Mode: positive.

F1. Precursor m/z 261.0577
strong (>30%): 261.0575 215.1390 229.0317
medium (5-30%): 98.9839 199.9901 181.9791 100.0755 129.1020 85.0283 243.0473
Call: Ion C8H14NaO8+, likely [M+Na]+ of C8H14O8; structure open. tR 0.3 min.

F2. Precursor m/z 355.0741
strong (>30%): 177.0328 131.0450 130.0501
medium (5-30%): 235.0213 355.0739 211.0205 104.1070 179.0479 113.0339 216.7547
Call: [M+H]+ of C10H18N4O6S2; probably Cys-Gly disulfide, NC(CSSCC(N)C(=O)NCC(=O)O)C(=O)NCC(=O)O or a near isomer. Likely class: Carboxylic acids and derivatives. Estimated probability 0.72. tR 0.4 min.
Annotated peaks: m/z 104.1070 C5H14NO+; m/z 113.0339 C4H5N2O2+; m/z 130.0501 C5H8NO3+; m/z 131.0450 C4H7N2O3+; m/z 177.0328 C5H9N2O3S+ loss of C5H10N2O3S; m/z 179.0479 C5H11N2O3S+ loss of C5H8N2O3S; m/z 211.0205 C5H11N2O3S2+ loss of C5H8N2O3; m/z 235.0213 C7H11N2O3S2+ loss of C3H8N2O3; m/z 355.0739 precursor
Possible structures for C10H18N4O6S2 [M+H]+ (probability): Cys-Gly disulfide, NC(CSSCC(N)C(=O)NCC(=O)O)C(=O)NCC(=O)O, p=0.72; not listed, p=0.28

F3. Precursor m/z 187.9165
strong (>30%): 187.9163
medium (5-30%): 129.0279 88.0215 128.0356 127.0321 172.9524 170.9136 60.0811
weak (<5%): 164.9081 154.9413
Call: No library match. No formula scored well. tR 0.4 min.

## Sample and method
Species: Mus musculus
Mass spectrometer: Q Exactive
Extract: methanol-water (1:1)
Material: uterus
Sex: female
Method: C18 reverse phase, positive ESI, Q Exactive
Title: ABX 3D Mouse Plates 17-21
Repository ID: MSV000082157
